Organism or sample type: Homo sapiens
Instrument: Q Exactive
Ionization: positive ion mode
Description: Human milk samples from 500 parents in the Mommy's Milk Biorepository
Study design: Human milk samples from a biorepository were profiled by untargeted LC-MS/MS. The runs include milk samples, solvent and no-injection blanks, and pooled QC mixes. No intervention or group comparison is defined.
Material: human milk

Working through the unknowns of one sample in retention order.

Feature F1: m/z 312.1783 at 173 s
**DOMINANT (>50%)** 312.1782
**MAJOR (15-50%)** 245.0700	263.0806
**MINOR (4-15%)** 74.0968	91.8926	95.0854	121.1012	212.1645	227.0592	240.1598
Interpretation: Ion formula C14H27NNaO5+; adduct and structure open. Another ion of the same compound would help confirm this.

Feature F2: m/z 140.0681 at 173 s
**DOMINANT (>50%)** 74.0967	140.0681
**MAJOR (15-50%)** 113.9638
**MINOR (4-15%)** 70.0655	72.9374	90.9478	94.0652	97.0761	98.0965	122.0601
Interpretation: Small ions: 70.0655 C4H8N+.

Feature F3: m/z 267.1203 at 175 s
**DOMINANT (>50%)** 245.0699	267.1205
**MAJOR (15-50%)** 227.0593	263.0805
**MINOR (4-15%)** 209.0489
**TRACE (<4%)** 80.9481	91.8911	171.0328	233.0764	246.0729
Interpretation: Ion formula C12H20NaO5+; adduct and structure open. Another ion of the same compound would help confirm this. Much of the strong signal is not assigned to this ion.

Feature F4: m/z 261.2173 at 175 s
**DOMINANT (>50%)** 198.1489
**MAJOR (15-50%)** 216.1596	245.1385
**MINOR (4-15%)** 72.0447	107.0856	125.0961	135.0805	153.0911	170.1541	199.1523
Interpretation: Precursor loses C2H7N to 216.1596. Small ions: 170.1541 C10H20NO+, 125.0961 C8H13O+, 72.0447 C3H6NO+. Ranked ion formulas (unconfirmed): C13H29N2O3+, score 0.18.

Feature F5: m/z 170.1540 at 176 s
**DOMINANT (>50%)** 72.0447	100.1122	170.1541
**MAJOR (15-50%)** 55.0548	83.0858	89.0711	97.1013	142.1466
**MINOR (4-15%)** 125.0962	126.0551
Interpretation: C10H20NO+; most likely C10H19NO as [M+H]+. No structure assigned.
Annotated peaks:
m/z 55.0548 C4H7+ loss of C6H13NO
m/z 72.0447 C3H6NO+ loss of C7H14
m/z 83.0858 C6H11+ loss of C4H9NO
m/z 97.1013 C7H13+ loss of C3H7NO
m/z 100.1122 C6H14N+ loss of C4H6O
m/z 125.0962 C8H13O+ loss of C2H7N
m/z 170.1541 C10H20NO+ (precursor)

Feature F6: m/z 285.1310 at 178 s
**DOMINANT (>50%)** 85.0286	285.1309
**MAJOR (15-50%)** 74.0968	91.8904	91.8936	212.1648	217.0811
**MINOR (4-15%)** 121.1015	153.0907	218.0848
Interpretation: Ion formula C12H22NaO6+; adduct and structure open. Another ion of the same compound would help confirm this.

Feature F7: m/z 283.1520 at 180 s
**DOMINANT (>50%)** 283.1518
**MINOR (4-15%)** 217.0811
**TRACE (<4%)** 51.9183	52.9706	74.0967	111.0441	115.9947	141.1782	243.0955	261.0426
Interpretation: Small ions: 74.0967 C4H12N+.

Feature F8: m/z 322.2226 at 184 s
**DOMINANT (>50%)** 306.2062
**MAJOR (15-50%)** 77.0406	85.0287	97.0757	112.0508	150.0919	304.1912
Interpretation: Small ions: 112.0508 C4H6N3O+, 97.0757 C5H9N2+, 85.0287 C4H5O2+.

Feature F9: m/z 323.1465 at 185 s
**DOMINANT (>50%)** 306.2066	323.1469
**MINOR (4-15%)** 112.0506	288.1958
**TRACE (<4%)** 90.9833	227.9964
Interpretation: Ion formula C15H24NaO6+; adduct and structure open. Another ion of the same compound would help confirm this.

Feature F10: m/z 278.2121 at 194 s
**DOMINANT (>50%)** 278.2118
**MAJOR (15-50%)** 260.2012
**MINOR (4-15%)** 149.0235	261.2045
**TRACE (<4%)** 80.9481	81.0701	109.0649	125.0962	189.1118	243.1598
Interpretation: Tentative composition C17H28NO2+. This scan alone may not settle the call.
Annotated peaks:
m/z 81.0701 C6H9+ loss of C11H19NO2
m/z 109.0649 C7H9O+ loss of C10H19NO
m/z 125.0962 C8H13O+ loss of C9H15NO
m/z 260.2012 C17H26NO+ loss of H2O
m/z 278.2118 C17H28NO2+ (precursor)

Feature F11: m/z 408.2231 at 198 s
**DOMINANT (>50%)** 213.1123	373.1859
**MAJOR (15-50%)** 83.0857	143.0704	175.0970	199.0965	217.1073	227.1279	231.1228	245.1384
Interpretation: Tentative composition C18H34NO9+.
Annotated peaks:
m/z 83.0857 C6H11+
m/z 143.0704 C7H11O3+
m/z 175.0970 C8H15O4+
m/z 199.0965 C10H15O4+
m/z 213.1123 C11H17O4+ loss of C7H17NO5
m/z 217.1073 C10H17O5+ loss of C8H17NO4
m/z 227.1279 C12H19O4+ loss of C6H15NO5
m/z 231.1228 C11H19O5+ loss of C7H15NO4
m/z 245.1384 C12H21O5+ loss of C6H13NO4
m/z 373.1859 C18H29O8+ loss of H2O + NH3

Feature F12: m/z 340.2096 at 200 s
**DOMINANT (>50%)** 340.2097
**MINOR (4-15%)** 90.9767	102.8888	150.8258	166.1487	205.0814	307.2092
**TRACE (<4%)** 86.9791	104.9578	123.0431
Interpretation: Ion formula C16H31NNaO5+; adduct and structure open. Another ion of the same compound would help confirm this.

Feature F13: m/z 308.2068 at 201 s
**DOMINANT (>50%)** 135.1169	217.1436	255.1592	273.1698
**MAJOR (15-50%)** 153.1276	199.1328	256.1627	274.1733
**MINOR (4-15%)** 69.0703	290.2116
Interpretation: Tentatively the lipid MG 11:1;O2 (C14H26O6, [M+NH4]+).
Annotated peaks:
m/z 69.0703 C5H9+
m/z 135.1169 C10H15+ loss of C4H15NO6
m/z 153.1276 C10H17O+ loss of C4H13NO5
m/z 199.1328 C11H19O3+ loss of C3H11NO3
m/z 217.1436 C11H21O4+ loss of C3H9NO2
m/z 255.1592 C14H23O4+ loss of 2 H2O + NH3
m/z 273.1698 C14H25O5+ loss of H2O + NH3

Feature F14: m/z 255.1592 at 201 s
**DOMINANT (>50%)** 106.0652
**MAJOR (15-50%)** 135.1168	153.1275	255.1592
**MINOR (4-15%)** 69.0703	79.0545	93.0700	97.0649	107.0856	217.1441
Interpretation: Tentative composition C14H23O4+. This spectrum alone may not be enough to confirm it.

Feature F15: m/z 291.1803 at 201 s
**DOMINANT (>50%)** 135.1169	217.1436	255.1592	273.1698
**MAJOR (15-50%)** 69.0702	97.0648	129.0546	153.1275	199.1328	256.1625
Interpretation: Tentatively the lipid MG 11:1;O2 (C14H26O6, [M+H]+).
Annotated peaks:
m/z 69.0702 C5H9+
m/z 97.0648 C6H9O+ loss of C8H18O5
m/z 129.0546 C6H9O3+ loss of C8H18O3
m/z 135.1169 C10H15+ loss of C4H12O6
m/z 153.1275 C10H17O+ loss of C4H10O5
m/z 199.1328 C11H19O3+ loss of C3H8O3
m/z 217.1436 C11H21O4+ loss of C3H6O2
m/z 255.1592 C14H23O4+ loss of 2 H2O
m/z 273.1698 C14H25O5+ loss of H2O

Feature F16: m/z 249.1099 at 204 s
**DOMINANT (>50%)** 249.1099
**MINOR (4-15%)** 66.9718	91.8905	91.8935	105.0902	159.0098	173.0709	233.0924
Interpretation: Ion formula C12H18NaO4+; adduct and structure open. Another ion of the same compound would help confirm this.

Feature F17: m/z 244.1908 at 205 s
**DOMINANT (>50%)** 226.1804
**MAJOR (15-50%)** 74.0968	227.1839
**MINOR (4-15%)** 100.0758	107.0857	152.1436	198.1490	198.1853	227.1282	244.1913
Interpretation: [M+H]+ of C13H25NO3; best candidate, uncertain: 9-(diethylamino)-9-oxononanoic acid, CCN(CC)C(=O)CCCCCCCC(=O)O.
Possible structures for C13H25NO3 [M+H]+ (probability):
65% 9-(diethylamino)-9-oxononanoic acid, CCN(CC)C(=O)CCCCCCCC(=O)O
5% 9-(butylamino)-9-oxononanoic acid, CCCCNC(=O)CCCCCCCC(=O)O
30% something else
Annotated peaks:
m/z 74.0968 C4H12N+ loss of C9H14O3
m/z 100.0758 C5H10NO+ loss of C8H16O2
m/z 107.0857 C8H11+ loss of C5H15NO3
m/z 152.1436 C10H18N+ loss of C3H8O3
m/z 198.1490 C11H20NO2+ loss of C2H6O
m/z 198.1853 C12H24NO+ loss of CH2O2
m/z 226.1804 C13H24NO2+ loss of H2O
m/z 244.1913 C13H26NO3+ (precursor)

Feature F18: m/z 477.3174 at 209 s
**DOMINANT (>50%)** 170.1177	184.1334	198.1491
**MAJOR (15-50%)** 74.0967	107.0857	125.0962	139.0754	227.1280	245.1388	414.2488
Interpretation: Ranked ion formulas (unconfirmed): C23H45N2O8+, score 0.64. Under C23H45N2O8+: fragments: 414.2488 C21H36NO7+, 245.1388 C12H21O5+, 227.1280 C12H19O4+, 198.1491 C11H20NO2+, 184.1334 C10H18NO2+, 170.1177 C9H16NO2+, 139.0754 C8H11O2+, 125.0962 C8H13O+, 107.0857 C8H11+, 74.0967 C4H12N+.

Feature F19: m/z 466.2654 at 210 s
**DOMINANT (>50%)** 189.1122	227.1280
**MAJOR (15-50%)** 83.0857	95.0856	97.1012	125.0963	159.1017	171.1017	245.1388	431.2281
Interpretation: Tentative composition C21H40NO10+.
Annotated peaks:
m/z 83.0857 C6H11+
m/z 95.0856 C7H11+
m/z 97.1012 C7H13+
m/z 125.0963 C8H13O+
m/z 159.1017 C8H15O3+
m/z 171.1017 C9H15O3+
m/z 189.1122 C9H17O4+
m/z 227.1280 C12H19O4+
m/z 245.1388 C12H21O5+
m/z 431.2281 C21H35O9+ loss of H2O + NH3

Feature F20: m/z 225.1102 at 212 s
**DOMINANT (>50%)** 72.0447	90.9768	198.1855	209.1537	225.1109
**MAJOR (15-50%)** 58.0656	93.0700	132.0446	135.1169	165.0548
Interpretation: Ion formula C10H18NaO4+; adduct and structure open. Another ion of the same compound would help confirm this. Much of the strong signal is not assigned to this ion.

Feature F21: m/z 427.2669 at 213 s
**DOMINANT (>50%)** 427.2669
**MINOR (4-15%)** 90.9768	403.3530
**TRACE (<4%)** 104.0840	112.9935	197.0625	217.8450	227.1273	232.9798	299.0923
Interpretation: Tentative composition C21H40NaO7+. Another ion of the same compound would help confirm this.

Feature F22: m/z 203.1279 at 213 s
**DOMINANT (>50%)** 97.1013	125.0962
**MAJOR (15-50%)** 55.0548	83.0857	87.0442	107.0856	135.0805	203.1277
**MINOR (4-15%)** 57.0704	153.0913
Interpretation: [M+H]+ of C10H18O4; best candidate, uncertain: COC(=O)CCCCCCCC(=O)O.
Possible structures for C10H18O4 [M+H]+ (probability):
62% COC(=O)CCCCCCCC(=O)O
9% Sebacic acid, O=C(O)CCCCCCCCC(=O)O
29% something else
Annotated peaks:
m/z 55.0548 C4H7+ loss of C6H12O4
m/z 57.0704 C4H9+ loss of C6H10O4
m/z 83.0857 C6H11+ loss of C4H8O4
m/z 87.0442 C4H7O2+ loss of C6H12O2
m/z 97.1013 C7H13+ loss of C3H6O4
m/z 107.0856 C8H11+ loss of C2H8O4
m/z 125.0962 C8H13O+ loss of C2H6O3
m/z 135.0805 C9H11O+ loss of CH8O3
m/z 153.0913 C9H13O2+ loss of CH6O2
m/z 203.1277 C10H19O4+ (precursor)

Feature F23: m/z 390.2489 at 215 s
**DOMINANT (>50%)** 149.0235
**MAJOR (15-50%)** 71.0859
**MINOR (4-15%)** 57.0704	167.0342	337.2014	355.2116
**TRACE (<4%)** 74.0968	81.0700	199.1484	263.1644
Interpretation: Tentative composition C19H36NO7+. Another ion of the same compound would help confirm this.
Annotated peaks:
m/z 57.0704 C4H9+
m/z 71.0859 C5H11+
m/z 149.0235 C8H5O3+
m/z 167.0342 C8H7O4+
m/z 337.2014 C19H29O5+ loss of 2 H2O + NH3
m/z 355.2116 C19H31O6+ loss of H2O + NH3

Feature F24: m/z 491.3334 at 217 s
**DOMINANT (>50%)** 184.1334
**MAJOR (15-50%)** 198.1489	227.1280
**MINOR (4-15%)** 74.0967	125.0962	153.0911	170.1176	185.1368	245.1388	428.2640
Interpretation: C24H47N2O8+; most likely C24H43NO8 as [M+NH4]+. No structure assigned.
Annotated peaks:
m/z 74.0967 C4H12N+
m/z 125.0962 C8H13O+
m/z 153.0911 C9H13O2+
m/z 170.1176 C9H16NO2+
m/z 184.1334 C10H18NO2+
m/z 198.1489 C11H20NO2+
m/z 227.1280 C12H19O4+
m/z 245.1388 C12H21O5+
m/z 428.2640 C22H38NO7+ loss of C2H9NO

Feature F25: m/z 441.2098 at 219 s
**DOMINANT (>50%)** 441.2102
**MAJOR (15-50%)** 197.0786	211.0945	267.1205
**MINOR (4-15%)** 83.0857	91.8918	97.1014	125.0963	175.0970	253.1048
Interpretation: Tentative composition C20H34NaO9+.
Annotated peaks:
m/z 83.0857 C6H11+
m/z 97.1014 C7H13+
m/z 125.0963 C8H13O+
m/z 175.0970 C8H15O4+
m/z 197.0786 C8H14NaO4+
m/z 211.0945 C9H16NaO4+
m/z 253.1048 C11H18NaO5+ loss of C9H16O4
m/z 267.1205 C12H20NaO5+ loss of C8H14O4
m/z 441.2102 C20H34NaO9+ (precursor)

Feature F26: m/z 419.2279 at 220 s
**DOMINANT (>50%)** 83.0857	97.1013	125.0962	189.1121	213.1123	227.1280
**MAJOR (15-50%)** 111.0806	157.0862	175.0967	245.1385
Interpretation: Tentative composition C20H35O9+.
Annotated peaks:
m/z 83.0857 C6H11+
m/z 97.1013 C7H13+
m/z 111.0806 C7H11O+
m/z 125.0962 C8H13O+
m/z 157.0862 C8H13O3+
m/z 175.0967 C8H15O4+
m/z 189.1121 C9H17O4+
m/z 213.1123 C11H17O4+
m/z 227.1280 C12H19O4+ loss of C8H16O5
m/z 245.1385 C12H21O5+ loss of C8H14O4

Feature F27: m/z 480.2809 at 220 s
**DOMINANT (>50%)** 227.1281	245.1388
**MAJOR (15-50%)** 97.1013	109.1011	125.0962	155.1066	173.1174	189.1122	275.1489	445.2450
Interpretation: Tentative composition C22H42NO10+.
Annotated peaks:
m/z 97.1013 C7H13+
m/z 109.1011 C8H13+
m/z 125.0962 C8H13O+
m/z 155.1066 C9H15O2+
m/z 173.1174 C9H17O3+
m/z 189.1122 C9H17O4+
m/z 227.1281 C12H19O4+
m/z 245.1388 C12H21O5+
m/z 275.1489 C13H23O6+
m/z 445.2450 C22H37O9+ loss of H2O + NH3

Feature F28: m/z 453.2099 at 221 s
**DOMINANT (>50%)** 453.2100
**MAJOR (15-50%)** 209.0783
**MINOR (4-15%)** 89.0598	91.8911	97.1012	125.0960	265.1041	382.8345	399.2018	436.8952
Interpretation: C21H34NaO9+; most likely C21H34O9 as [M+Na]+. No structure assigned. This scan alone may not settle the call.
Annotated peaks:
m/z 89.0598 C4H9O2+
m/z 97.1012 C7H13+
m/z 125.0960 C8H13O+
m/z 209.0783 C9H14NaO4+
m/z 265.1041 C12H18NaO5+ loss of C9H16O4
m/z 399.2018 C20H31O8+ loss of CH3NaO
m/z 453.2100 C21H34NaO9+ (precursor)

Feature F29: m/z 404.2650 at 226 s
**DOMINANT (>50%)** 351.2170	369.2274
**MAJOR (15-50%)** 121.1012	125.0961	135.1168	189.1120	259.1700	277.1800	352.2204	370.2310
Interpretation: C20H38NO7+; most likely C20H34O7 as [M+NH4]+. No structure assigned.
Annotated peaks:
m/z 121.1012 C9H13+
m/z 125.0961 C8H13O+
m/z 135.1168 C10H15+
m/z 189.1120 C9H17O4+
m/z 259.1700 C17H23O2+ loss of C3H15NO5
m/z 277.1800 C17H25O3+ loss of C3H13NO4
m/z 351.2170 C20H31O5+ loss of 2 H2O + NH3
m/z 369.2274 C20H33O6+ loss of H2O + NH3

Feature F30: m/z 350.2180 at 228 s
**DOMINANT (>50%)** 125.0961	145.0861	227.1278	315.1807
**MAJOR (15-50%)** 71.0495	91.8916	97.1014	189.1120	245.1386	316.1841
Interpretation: Tentative composition C16H32NO7+.
Annotated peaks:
m/z 71.0495 C4H7O+
m/z 97.1014 C7H13+
m/z 125.0961 C8H13O+
m/z 145.0861 C7H13O3+
m/z 189.1120 C9H17O4+ loss of C7H15NO3
m/z 245.1386 C12H21O5+ loss of C4H11NO2
m/z 315.1807 C16H27O6+ loss of H2O + NH3

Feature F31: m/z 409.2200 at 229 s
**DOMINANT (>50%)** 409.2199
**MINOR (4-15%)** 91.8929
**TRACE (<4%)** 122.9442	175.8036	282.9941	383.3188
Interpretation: Tentative composition C20H34NaO7+. Another ion of the same compound would help confirm this.

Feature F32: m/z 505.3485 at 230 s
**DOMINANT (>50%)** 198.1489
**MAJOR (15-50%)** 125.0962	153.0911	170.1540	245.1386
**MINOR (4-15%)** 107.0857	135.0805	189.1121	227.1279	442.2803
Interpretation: Ranked ion formulas (unconfirmed): C25H49N2O8+, score 0.61. Under C25H49N2O8+: assigned ions: 442.2803 C23H40NO7+, 245.1386 C12H21O5+, 227.1279 C12H19O4+, 198.1489 C11H20NO2+, 189.1121 C9H17O4+, 170.1540 C10H20NO+, 153.0911 C9H13O2+, 135.0805 C9H11O+, 125.0962 C8H13O+, 107.0857 C8H11+.

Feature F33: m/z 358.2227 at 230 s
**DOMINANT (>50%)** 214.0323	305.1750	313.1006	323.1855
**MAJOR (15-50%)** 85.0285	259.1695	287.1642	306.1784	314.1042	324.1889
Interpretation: Tentative composition C18H32NO6+.
Annotated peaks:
m/z 85.0285 C4H5O2+
m/z 259.1695 C17H23O2+ loss of CH9NO4
m/z 287.1642 C18H23O3+ loss of H9NO3
m/z 305.1750 C18H25O4+ loss of 2 H2O + NH3
m/z 323.1855 C18H27O5+ loss of H2O + NH3

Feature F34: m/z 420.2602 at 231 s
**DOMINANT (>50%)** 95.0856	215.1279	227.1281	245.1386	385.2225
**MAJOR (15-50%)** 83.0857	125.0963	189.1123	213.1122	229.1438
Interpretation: Tentative composition C20H38NO8+.
Annotated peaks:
m/z 83.0857 C6H11+
m/z 95.0856 C7H11+
m/z 125.0963 C8H13O+
m/z 189.1123 C9H17O4+
m/z 213.1122 C11H17O4+
m/z 215.1279 C11H19O4+
m/z 227.1281 C12H19O4+ loss of C8H19NO4
m/z 229.1438 C12H21O4+ loss of C8H17NO4
m/z 245.1386 C12H21O5+ loss of C8H17NO3
m/z 385.2225 C20H33O7+ loss of H2O + NH3
